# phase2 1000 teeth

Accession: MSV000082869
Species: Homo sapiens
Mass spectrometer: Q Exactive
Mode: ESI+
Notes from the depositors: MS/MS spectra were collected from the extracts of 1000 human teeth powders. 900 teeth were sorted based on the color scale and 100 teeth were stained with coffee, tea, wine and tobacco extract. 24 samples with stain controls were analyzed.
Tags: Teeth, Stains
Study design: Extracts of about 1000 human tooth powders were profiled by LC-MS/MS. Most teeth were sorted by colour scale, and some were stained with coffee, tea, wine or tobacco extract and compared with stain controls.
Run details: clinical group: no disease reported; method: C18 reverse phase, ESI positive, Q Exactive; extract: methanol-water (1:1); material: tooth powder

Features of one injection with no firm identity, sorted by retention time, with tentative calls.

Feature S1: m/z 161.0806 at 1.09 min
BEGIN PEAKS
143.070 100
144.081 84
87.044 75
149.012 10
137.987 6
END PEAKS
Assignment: Precursor loses H2O to 143.070. Small ions: 143.070 C7H11O3+, 87.044 C4H7O2+.

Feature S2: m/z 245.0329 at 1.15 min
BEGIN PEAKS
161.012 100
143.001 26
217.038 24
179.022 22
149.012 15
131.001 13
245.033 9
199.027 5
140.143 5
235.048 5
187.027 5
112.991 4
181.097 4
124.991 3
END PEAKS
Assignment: Likely metal adduct ion. (p = 0.72)

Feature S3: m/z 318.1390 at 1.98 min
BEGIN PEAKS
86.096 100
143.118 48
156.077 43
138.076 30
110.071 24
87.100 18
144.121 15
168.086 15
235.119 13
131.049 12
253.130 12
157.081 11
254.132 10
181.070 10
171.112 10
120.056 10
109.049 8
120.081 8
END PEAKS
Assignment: Precursor loses C6H12O6 to 138.076. Small ions: 156.077 C6H10N3O2+, 120.056 C6H6N3+, 110.071 C5H8N3+, 109.049 C3H9O4+, 86.096 C5H12N+. Commonly read as 110.071 (histidine immonium), 86.096 (leucine or isoleucine immonium), though other structures fit.

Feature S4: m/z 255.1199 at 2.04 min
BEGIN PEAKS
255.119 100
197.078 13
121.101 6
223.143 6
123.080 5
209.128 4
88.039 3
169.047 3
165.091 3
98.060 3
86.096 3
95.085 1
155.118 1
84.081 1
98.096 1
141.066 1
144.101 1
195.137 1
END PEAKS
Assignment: Small ions: 144.101 C7H14NO2+, 98.096 C6H12N+, 98.060 C5H8NO+, 95.085 C7H11+, 88.039 C3H6NO2+, 86.096 C5H12N+, 84.081 C5H10N+. Commonly read as 86.096 (leucine or isoleucine immonium), though other structures fit.

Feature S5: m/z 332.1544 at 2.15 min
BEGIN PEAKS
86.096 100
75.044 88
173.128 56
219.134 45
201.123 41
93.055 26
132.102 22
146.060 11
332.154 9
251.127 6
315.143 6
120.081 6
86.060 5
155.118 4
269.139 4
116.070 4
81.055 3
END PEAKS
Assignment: Small ions: 173.128 C8H17N2O2+, 132.102 C6H14NO2+, 120.081 C8H10N+, 93.055 C3H9O3+, 86.096 C5H12N+, 75.044 C3H7O2+. Commonly read as 86.096 (leucine or isoleucine immonium), though other structures fit.

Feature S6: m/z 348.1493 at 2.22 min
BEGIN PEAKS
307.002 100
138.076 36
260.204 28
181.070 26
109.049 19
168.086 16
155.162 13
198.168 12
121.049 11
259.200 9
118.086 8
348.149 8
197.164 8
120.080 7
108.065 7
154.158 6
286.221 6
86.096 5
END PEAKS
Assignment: Precursor loses C6H12O6 to 168.086. Small ions: 120.080 C8H10N+, 118.086 C5H12NO2+, 109.049 C3H9O4+, 108.065 C3H10NO3+, 86.096 C5H12N+.

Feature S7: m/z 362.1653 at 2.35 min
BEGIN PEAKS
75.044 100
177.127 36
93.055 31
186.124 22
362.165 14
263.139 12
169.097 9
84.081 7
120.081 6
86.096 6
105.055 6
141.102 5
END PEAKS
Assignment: Small ions: 169.097 C8H13N2O2+, 120.081 C8H10N+, 105.055 C4H9O3+, 93.055 C3H9O3+, 86.096 C5H12N+, 84.081 C5H10N+, 75.044 C3H7O2+.

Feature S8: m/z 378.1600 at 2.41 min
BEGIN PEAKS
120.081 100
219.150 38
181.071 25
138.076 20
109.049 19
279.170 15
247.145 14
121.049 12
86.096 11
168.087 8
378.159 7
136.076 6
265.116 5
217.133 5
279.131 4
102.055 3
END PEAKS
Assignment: Small ions: 136.076 C8H10NO+, 120.081 C8H10N+, 109.049 C3H9O4+, 86.096 C5H12N+. Commonly read as 120.081 (phenylalanine immonium), though other structures fit.

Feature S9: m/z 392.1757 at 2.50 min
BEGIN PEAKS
75.044 100 C3H7O2+
93.055 27 C3H9O3+
86.096 19
199.180 8
392.172 6 precursor
123.065 5 C4H11O4+
105.055 5 C4H9O3+
165.076 4
149.023 4
81.055 4
116.070 4
213.160 4
259.201 3
END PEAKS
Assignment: Ion formula probably C13H30NO12+. (p = 0.55).
Candidates for C13H26O12 [M+NH4]+, with the chance of each: COCOCOCOCOCOCOCOCOCOCOC(C)=O: 0.22; not listed: 0.78

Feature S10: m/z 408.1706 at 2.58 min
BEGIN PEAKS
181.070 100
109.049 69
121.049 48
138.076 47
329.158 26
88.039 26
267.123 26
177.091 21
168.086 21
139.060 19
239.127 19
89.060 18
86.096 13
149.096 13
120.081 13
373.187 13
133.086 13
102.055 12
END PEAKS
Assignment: Small ions: 149.096 C10H13O+, 133.086 C6H13O3+, 120.081 C8H10N+, 109.049 C3H9O4+, 102.055 C4H8NO2+, 89.060 C4H9O2+, 88.039 C3H6NO2+, 86.096 C5H12N+. Commonly read as 89.060 (polyethylene glycol unit), though other structures fit.

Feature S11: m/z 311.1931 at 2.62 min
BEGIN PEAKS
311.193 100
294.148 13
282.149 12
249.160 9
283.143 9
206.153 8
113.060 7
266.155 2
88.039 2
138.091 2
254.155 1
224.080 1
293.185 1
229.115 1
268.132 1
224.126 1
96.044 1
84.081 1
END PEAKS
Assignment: Ion formula C14H28N2NaO4+; adduct and structure open. Another ion of the same compound would help confirm this.

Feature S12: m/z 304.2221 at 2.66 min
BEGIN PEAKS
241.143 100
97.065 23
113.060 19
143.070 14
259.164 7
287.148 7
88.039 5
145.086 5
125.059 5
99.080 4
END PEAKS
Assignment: Formula candidates: C14H30N3O4+, score 0.47. Small ions: 143.070 C7H11O3+, 113.060 C6H9O2+, 97.065 C6H9O+.

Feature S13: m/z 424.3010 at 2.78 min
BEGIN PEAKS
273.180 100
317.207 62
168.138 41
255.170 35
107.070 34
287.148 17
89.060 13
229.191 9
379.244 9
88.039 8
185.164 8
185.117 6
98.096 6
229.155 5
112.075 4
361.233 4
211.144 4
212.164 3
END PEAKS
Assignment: Small ions: 168.138 C10H18NO+, 107.070 C4H11O3+, 98.096 C6H12N+, 89.060 C4H9O2+, 88.039 C3H6NO2+.

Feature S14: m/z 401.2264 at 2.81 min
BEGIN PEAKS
401.224 100 precursor
143.118 14 C7H15N2O+
199.096 10 C10H15O4+
259.165 9 C12H23N2O4+
340.192 6
113.059 5 C6H9O2+
185.164 4 C10H21N2O+
215.175 4 C11H23N2O2+
142.159 3 C9H20N+
314.176 2
247.203 2 C15H28NaO+
109.065 2 C7H9O+
86.096 2 C5H12N+
127.075 2 C7H11O2+
339.192 2
212.165 2
219.123 2 C10H19O5+
81.070 2 C6H9+
END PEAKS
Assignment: Ion formula probably C17H34N2NaO7+. Another ion of the same compound would help confirm this. (p = 0.66)

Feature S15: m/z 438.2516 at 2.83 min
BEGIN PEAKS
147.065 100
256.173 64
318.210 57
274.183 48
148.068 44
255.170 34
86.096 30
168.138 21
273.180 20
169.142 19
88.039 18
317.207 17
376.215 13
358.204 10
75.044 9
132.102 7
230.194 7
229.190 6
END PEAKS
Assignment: Ion formula probably C19H37N2O9+. What was isolated is the M+1 isotope of that ion.

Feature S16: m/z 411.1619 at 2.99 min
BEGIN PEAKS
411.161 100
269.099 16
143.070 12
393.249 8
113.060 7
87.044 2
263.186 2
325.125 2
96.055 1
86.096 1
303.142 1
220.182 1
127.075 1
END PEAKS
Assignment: Small ions: 143.070 C7H11O3+, 113.060 C6H9O2+, 96.055 C4H6N3+, 87.044 C4H7O2+, 86.096 C5H12N+.

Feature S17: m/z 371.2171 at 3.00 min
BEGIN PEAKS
211.096 100 C11H15O4+
371.217 65 precursor
143.118 62 C7H15N2O+
143.070 61 C7H11O3+
127.075 27 C7H11O2+
81.070 25 C6H9+
109.065 21 C7H9O+
285.180 15 C14H25N2O4+ loss of C4H6O2
309.216 14 C17H29N2O3+ loss of CH2O3
190.986 8
251.144 8
183.101 7 C10H15O3+
87.044 7 C4H7O2+
98.096 6 C6H12N+
242.106 6
199.144 6 C10H19N2O2+
211.141 5
274.114 5
END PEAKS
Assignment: Ion formula probably C18H31N2O6+. (p = 0.58)

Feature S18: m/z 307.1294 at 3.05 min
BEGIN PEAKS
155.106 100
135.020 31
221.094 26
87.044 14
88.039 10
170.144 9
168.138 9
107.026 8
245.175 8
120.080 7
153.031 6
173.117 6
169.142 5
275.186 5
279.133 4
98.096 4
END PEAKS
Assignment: Small ions: 173.117 C9H17O3+, 155.106 C9H15O2+, 120.080 C8H10N+, 88.039 C3H6NO2+, 87.044 C4H7O2+.

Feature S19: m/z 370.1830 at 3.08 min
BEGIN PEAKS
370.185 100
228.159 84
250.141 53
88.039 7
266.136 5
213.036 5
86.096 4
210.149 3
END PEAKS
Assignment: Formula candidates: C16H29NNaO7+, score 0.82. The first would be C16H29NO7 as [M+Na]+. Under C16H29NNaO7+: peaks explained: 266.136 C12H21NNaO4+, 250.141 C12H21NNaO3+, 228.159 C12H22NO3+, 213.036 C7H10NaO6+, 88.039 C3H6NO2+, 86.096 C5H12N+.

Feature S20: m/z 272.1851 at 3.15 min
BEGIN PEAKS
140.143 100 C9H18N+
105.033 98 C7H5O+
272.186 74 precursor
149.060 71 C9H9O2+
228.195 58 C13H26NO2+ loss of CO2
150.091 58
210.149 49 C12H20NO2+ loss of C2H6O2
89.060 47
184.133 43 C10H18NO2+ loss of C4H8O2
113.060 28 C6H9O2+
96.044 20 C5H6NO+
166.122 15 C10H16NO+
97.101 14 C7H13+
123.117 13 C9H15+
214.143 8 C11H20NO3+ loss of C3H6O
167.085 8
155.016 7
132.081 6 C9H10N+
END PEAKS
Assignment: Ion formula probably C14H26NO4+. (p = 0.82)

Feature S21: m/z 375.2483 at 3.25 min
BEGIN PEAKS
85.065 100 C5H9O+
247.201 36 C12H27N2O3+
212.164 21 C12H22NO2+
185.165 8 C10H21N2O+
113.060 8 C6H9O2+
267.170 7
224.164 7 C13H22NO2+
168.138 6 C10H18NO+
228.159 6 C12H22NO3+
184.133 5 C10H18NO2+
145.086 4 C7H13O3+
142.159 4 C9H20N+
255.171 4 C13H23N2O3+
88.039 4
140.143 4
114.063 3
END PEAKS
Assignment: Ion C18H35N2O6+, likely [M+H]+ of C18H34N2O6; structure open. (p = 0.89)

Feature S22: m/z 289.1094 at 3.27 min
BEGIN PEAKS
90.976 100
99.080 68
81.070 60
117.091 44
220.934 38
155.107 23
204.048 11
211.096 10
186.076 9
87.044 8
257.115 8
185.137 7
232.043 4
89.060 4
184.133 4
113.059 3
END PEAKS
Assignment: Ion formula probably C17H18KN2+. Another ion of the same compound would help confirm this. Much of the strong signal is not assigned to this ion.

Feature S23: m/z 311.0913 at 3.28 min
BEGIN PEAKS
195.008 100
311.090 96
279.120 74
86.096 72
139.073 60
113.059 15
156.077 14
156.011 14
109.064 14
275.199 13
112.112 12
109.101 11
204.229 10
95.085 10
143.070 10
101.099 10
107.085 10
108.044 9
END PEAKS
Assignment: Formula candidates: C11H15N6O3S+, score 0.32. Small ions: 156.077 C6H10N3O2+, 143.070 C7H11O3+, 113.059 C6H9O2+, 112.112 C7H14N+, 109.101 C8H13+, 109.064 C7H9O+, 108.044 C6H6NO+, 107.085 C8H11+, 95.085 C7H11+, 86.096 C5H12N+. Commonly read as 86.096 (leucine or isoleucine immonium), though other structures fit.

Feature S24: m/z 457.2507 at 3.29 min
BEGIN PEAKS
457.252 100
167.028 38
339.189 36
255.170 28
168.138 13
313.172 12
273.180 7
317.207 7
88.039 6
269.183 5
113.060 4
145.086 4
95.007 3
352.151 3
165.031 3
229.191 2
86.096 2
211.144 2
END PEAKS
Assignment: Small ions: 168.138 C10H18NO+, 145.086 C7H13O3+, 113.060 C6H9O2+, 88.039 C3H6NO2+, 86.096 C5H12N+.

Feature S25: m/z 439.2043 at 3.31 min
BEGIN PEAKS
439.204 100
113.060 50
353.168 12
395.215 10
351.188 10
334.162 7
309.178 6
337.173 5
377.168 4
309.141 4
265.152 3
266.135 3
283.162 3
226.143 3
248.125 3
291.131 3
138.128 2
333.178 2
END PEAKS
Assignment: Precursor loses CO2 to 395.215. Small ions: 113.060 C6H9O2+.
